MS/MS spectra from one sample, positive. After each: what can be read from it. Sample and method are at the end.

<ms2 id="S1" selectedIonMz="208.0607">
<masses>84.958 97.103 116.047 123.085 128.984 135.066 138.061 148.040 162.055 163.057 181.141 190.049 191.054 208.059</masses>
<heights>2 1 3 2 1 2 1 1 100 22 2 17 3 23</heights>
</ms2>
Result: Likely formula C10H9NO4 ([M+H]+, ion C10H10NO4+). A better scan would help confirm this. (p = 0.92). tR 1.5 min.
Peak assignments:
162.055 C9H8NO2+ (loss of CH2O2)
190.049 C10H8NO3+ (loss of H2O)
208.059 precursor

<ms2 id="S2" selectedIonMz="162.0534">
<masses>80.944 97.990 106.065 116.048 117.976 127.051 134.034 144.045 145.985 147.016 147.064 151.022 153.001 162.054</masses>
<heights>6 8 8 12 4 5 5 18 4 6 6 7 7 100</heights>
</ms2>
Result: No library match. Formula: undetermined. Precursor loses CH2O2 to 116.048. By mass alone: 106.065 C7H8N+. tR 1.5 min.

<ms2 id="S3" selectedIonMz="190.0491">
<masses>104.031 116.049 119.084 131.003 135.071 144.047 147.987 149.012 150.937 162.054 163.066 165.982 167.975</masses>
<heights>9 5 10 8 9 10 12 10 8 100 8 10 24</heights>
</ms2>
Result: Tentatively Kynurenic acid, O=C(O)c1cc(=O)c2ccccc2[nH]1 (C10H7NO3, [M+H]+). (p = 0.52). tR 1.5 min.
Structure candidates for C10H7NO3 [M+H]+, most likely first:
Kynurenic acid, O=C(O)c1cc(=O)c2ccccc2[nH]1 52%
8-hydroxy-2-quinolinecarboxylic acid, O=C(O)c1ccc2cccc(O)c2n1 5%
not listed 43%
Peak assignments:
116.049 C8H6N+ (loss of C2H2O3)
162.054 C9H8NO2+ (loss of CO)

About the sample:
Source: Homo sapiens
Acquired on: impact
Study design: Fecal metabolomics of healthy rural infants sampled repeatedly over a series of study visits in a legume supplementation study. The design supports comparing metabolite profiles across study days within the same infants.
Clinical group: healthy
Method: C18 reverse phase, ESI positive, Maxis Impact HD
Time: day 24
Extract: ethanol-water (9:1)
Material: feces
Title: Malawi Legume Study
Accession: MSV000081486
